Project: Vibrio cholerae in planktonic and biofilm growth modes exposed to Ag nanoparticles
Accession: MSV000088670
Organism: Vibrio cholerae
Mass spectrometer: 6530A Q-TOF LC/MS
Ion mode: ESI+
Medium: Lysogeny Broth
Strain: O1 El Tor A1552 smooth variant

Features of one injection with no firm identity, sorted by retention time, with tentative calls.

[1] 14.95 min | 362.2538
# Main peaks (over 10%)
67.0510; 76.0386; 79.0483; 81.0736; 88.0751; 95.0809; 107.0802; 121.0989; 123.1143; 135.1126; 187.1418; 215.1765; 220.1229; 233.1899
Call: Low-mass fragments fit 88.0751 C4H10NO+, 76.0386 C2H6NO2+.

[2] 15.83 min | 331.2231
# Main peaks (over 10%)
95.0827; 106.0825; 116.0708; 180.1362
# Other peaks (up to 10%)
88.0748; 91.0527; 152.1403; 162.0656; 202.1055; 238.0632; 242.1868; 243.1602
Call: Low-mass fragments fit 116.0708 C5H10NO2+, 88.0748 C4H10NO+. Tentative formulas, best first: C16H31N2O5+, score 0.37.

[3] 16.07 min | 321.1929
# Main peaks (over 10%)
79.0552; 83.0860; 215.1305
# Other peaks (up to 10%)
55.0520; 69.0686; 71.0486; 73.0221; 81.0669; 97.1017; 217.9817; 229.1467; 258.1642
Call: Low-mass fragments fit 83.0860 C6H11+, 79.0552 C6H7+, 69.0686 C5H9+.

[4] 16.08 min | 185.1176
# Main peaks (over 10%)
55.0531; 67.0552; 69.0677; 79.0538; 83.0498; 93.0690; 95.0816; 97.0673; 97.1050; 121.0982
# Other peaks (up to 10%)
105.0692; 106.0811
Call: The ion is C10H17O3+. This scan alone may not settle the call. Some main peaks are unassigned, so the spectrum may be mixed.

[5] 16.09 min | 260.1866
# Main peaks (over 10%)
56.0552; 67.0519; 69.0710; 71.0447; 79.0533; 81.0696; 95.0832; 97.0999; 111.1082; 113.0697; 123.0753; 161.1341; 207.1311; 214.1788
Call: Ion formula probably C13H26NO4+. Some main peaks are unassigned, so the spectrum may be mixed.

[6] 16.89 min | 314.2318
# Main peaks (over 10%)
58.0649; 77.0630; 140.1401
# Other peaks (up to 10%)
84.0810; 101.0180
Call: Ion formula probably C17H32NO4+. This scan alone may not settle the call.
Peak assignments: 84.0810 = C5H10N+ | 58.0649 = C3H8N+

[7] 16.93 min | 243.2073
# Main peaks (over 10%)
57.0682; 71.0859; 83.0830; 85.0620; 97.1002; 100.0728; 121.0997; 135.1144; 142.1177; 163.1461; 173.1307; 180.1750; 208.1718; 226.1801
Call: Mass differences fit NH3 to 226.1801. Low-mass fragments fit 97.1002 C7H13+, 71.0859 C5H11+, 57.0682 C4H9+.

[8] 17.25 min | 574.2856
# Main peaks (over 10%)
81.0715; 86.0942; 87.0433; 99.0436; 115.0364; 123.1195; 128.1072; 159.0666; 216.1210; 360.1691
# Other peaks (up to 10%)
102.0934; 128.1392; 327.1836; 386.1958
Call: Ion formula probably C27H44NO12+. This scan alone may not settle the call. Some main peaks are unassigned, so the spectrum may be mixed.

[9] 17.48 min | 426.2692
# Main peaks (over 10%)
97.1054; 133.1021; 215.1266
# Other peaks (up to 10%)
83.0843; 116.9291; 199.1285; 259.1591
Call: C19H40NO9+; most likely C19H36O9 as [M+NH4]+. No structure assigned.
Possible structures for C19H36O9 [M+NH4]+ (probability): O=C(O)CCCCCCCC(=O)OCCOCCOCCOCCOCCO (in silico), p=16% | something else, p=84%
Peak assignments: 215.1266 = C11H19O4+ | 133.1021 = C10H13+ | 83.0843 = C6H11+

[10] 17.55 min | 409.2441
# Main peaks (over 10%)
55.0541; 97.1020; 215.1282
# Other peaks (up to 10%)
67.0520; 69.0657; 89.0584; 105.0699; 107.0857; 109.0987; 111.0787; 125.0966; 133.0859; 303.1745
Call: C19H37O9+; most likely C19H36O9 as [M+H]+. No structure assigned. This scan alone may not settle the call.
Possible structures for C19H36O9 [M+H]+ (probability): O=C(O)CCCCCCCC(=O)OCCOCCOCCOCCOCCO (in silico), p=18% | something else, p=82%
Peak assignments: 215.1282 = C11H19O4+ | 133.0859 = C6H13O3+ | 125.0966 = C8H13O+ | 111.0787 = C7H11O+ | 107.0857 = C8H11+ | 105.0699 = C8H9+ | 97.1020 = C7H13+ | 89.0584 = C4H9O2+ | 55.0541 = C4H7+

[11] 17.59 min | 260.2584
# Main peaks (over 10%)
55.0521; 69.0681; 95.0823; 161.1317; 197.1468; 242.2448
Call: C15H34NO2+; most likely C15H33NO2 as [M+H]+. No structure assigned. Some main peaks are unassigned, so the spectrum may be mixed.

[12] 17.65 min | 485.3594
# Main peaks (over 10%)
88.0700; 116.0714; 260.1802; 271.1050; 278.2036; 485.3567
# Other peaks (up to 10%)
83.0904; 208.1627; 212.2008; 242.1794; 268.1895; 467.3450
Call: Ion formula probably C26H49N2O6+.
Peak assignments: 485.3567 = C26H49N2O6+ (precursor) | 467.3450 = C26H47N2O5+ (H2O lost) | 268.1895 = C15H26NO3+ | 212.2008 = C13H26NO+ | 116.0714 = C5H10NO2+

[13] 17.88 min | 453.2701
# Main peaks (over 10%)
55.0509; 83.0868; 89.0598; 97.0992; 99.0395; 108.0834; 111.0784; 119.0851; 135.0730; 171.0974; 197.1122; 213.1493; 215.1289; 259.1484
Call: C21H41O10+; most likely C21H40O10 as [M+H]+. No structure assigned. This scan alone may not settle the call.
Possible structures for C21H40O10 [M+H]+ (probability): O=C(CCCCCCCC(=O)OCCOCCOCCO)OCCOCCOCCO (in silico), p=8% | O=C(O)CCCCCCCC(=O)OCCOCCOCCOCCOCCOCCO (in silico), p=4% | something else, p=88%
Peak assignments: 215.1289 = C11H19O4+ | 213.1493 = C12H21O3+ | 119.0851 = C9H11+ | 111.0784 = C7H11O+ | 97.0992 = C7H13+ | 89.0598 = C4H9O2+ | 83.0868 = C6H11+

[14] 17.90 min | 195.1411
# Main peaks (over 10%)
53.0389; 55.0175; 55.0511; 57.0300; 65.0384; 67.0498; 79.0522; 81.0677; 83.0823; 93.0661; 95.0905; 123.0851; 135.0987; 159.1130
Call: Unknown.

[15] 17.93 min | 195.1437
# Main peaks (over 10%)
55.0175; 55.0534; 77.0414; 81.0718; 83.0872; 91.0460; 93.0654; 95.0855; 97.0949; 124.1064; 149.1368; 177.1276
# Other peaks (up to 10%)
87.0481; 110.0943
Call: Mass differences fit CH2O2 to 149.1368.

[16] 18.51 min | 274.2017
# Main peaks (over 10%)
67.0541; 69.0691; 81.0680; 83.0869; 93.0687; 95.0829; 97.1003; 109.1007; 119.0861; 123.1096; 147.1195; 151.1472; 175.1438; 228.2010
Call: Ion formula probably C14H28NO4+.
Peak assignments: 151.1472 = C11H19+ | 119.0861 = C9H11+ | 109.1007 = C8H13+ | 97.1003 = C7H13+ | 93.0687 = C7H9+ | 81.0680 = C6H9+ | 69.0691 = C5H9+ | 67.0541 = C5H7+

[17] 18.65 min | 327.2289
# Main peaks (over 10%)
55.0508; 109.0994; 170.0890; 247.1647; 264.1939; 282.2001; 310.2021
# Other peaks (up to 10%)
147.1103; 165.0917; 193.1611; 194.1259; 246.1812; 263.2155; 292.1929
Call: Ion formula probably C17H31N2O4+.
Peak assignments: 310.2021 = C17H28NO4+ (NH3 lost) | 264.1939 = C16H26NO2+ (CH5NO2 lost) | 247.1647 = C11H23N2O4+ (C6H8 lost) | 165.0917 = C10H13O2+ | 109.0994 = C8H13+

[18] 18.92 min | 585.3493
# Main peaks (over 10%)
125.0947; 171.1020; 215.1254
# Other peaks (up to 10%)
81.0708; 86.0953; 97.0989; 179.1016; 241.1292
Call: Ion formula probably C27H53O13+.
Possible structures for C27H52O13 [M+H]+ (probability): COCC(COC1(C)OC(C)(COC2(C)OC(C)(CO)C(C)(O)C(C)(O)C2(C)O)C(C)(O)C(C)(O)C1(C)O)OC, p=31% | something else, p=69%
Peak assignments: 241.1292 = C9H21O7+ | 215.1254 = C11H19O4+ | 171.1020 = C9H15O3+ | 125.0947 = C8H13O+ | 81.0708 = C6H9+

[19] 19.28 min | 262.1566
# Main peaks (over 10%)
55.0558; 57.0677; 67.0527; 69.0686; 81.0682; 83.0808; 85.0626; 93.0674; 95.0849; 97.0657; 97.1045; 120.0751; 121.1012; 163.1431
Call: Low-mass fragments fit 121.1012 C9H13+, 97.0657 C6H9O+, 69.0686 C5H9+.

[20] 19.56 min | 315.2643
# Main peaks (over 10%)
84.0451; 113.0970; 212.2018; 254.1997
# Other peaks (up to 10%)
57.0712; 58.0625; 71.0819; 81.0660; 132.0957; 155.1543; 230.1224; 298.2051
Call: C17H35N2O3+; most likely C17H34N2O3 as [M+H]+. No structure assigned.
Possible structures for C17H34N2O3 [M+H]+ (probability): 2-[3-(decanoylamino)propyl-dimethylazaniumyl]acetate, CCCCCCCCCC(=O)NCCC[N+](C)(C)CC(=O)[O-], p=35% | something else, p=65%
Peak assignments: 212.2018 = C13H26NO+ | 155.1543 = C9H19N2+ | 113.0970 = C7H13O+ | 84.0451 = C4H6NO+ | 57.0712 = C4H9+

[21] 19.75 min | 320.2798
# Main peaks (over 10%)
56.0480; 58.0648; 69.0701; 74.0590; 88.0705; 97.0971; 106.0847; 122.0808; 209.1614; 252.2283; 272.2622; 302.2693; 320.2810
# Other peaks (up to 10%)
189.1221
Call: Ion formula probably C17H38NO4+.
Possible structures for C17H37NO4 [M+H]+ (probability): [O-][N+](CCO)(CCO)CCCCCCCCCCCCCO (in silico), p=12% | something else, p=88%
Peak assignments: 320.2810 = C17H38NO4+ (precursor) | 302.2693 = C17H36NO3+ (H2O lost) | 122.0808 = C4H12NO3+ | 106.0847 = C4H12NO2+ | 74.0590 = C3H8NO+ | 69.0701 = C5H9+ | 58.0648 = C3H8N+ | 56.0480 = C3H6N+

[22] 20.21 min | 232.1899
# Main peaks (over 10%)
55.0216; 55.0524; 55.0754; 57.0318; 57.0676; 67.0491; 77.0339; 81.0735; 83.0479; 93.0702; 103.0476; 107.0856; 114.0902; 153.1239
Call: C12H26NO3+; most likely C12H25NO3 as [M+H]+. No structure assigned. This scan alone may not settle the call.
Peak assignments: 114.0902 = C6H12NO+ | 107.0856 = C8H11+ | 93.0702 = C7H9+ | 83.0479 = C5H7O+ | 57.0318 = C3H5O+ | 55.0524 = C4H7+

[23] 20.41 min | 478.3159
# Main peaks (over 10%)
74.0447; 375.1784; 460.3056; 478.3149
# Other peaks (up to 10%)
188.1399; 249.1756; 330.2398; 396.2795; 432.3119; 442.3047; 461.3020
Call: C27H44NO6+; most likely C27H43NO6 as [M+H]+. No structure assigned. This scan alone may not settle the call.
Possible structures for C27H43NO6 [M+H]+ (probability): Pingbeimine C, CC1CCC2N(C1)CC1C(C(O)CC3(O)C1CC1C3C(O)C(=O)C3CC(O)CCC31C)C2(C)O, p=19% | CC1CCC2N(C1)CC1CC3CC4C(C(O)C(=O)C5CC(O)CCC54C)C3(O)C(O)C1C2(C)O, p=3% | something else, p=78%
Peak assignments: 478.3149 = C27H44NO6+ (precursor) | 460.3056 = C27H42NO5+ (H2O lost) | 432.3119 = C26H42NO4+ (CH2O2 lost) | 330.2398 = C21H32NO2+

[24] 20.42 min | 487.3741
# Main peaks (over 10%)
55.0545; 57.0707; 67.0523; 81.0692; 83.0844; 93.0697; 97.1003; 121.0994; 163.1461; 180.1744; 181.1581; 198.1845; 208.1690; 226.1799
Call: Ion formula probably C26H51N2O6+. This scan alone may not settle the call.
Peak assignments: 226.1799 = C13H24NO2+ | 208.1690 = C13H22NO+ | 198.1845 = C12H24NO+ | 181.1581 = C12H21O+ | 180.1744 = C12H22N+ | 163.1461 = C12H19+ | 121.0994 = C9H13+ | 97.1003 = C7H13+ | 93.0697 = C7H9+ | 83.0844 = C6H11+ | 81.0692 = C6H9+ | 67.0523 = C5H7+ | 57.0707 = C4H9+ | 55.0545 = C4H7+

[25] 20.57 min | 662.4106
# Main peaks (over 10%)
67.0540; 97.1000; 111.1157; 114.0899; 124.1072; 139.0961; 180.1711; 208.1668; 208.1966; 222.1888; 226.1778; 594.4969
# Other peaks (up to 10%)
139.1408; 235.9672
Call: Low-mass fragments fit 111.1157 C8H15+, 97.1000 C7H13+.

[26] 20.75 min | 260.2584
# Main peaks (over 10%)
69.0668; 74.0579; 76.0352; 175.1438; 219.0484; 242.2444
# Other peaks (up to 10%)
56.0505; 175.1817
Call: Mass differences fit H2O to 242.2444. Tentative formulas, best first: C15H34NO2+, score 0.71. Top candidate: [M+H]+ of C15H33NO2. If C15H34NO2+: main product ions: 242.2444 C15H32NO+, 56.0505 C3H6N+.

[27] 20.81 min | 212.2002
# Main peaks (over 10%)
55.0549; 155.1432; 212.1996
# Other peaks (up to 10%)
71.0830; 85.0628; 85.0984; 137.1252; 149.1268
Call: Ion formula probably C13H26NO+. This scan alone may not settle the call.
Peak assignments: 212.1996 = C13H26NO+ (precursor) | 155.1432 = C10H19O+ (C3H7N lost) | 85.0628 = C5H9O+ | 55.0549 = C4H7+

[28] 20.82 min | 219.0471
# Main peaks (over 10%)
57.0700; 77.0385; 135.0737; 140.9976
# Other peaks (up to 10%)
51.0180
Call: The ion is C12H11O2S+. This scan alone may not settle the call.

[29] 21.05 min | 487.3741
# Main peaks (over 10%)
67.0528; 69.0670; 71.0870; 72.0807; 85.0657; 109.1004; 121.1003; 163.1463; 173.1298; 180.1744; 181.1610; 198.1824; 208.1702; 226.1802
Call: Ion formula probably C26H51N2O6+.
Peak assignments: 226.1802 = C13H24NO2+ | 208.1702 = C13H22NO+ | 198.1824 = C12H24NO+ | 180.1744 = C12H22N+ | 163.1463 = C12H19+ | 121.1003 = C9H13+ | 109.1004 = C8H13+ | 85.0657 = C5H9O+ | 72.0807 = C4H10N+ | 67.0528 = C5H7+
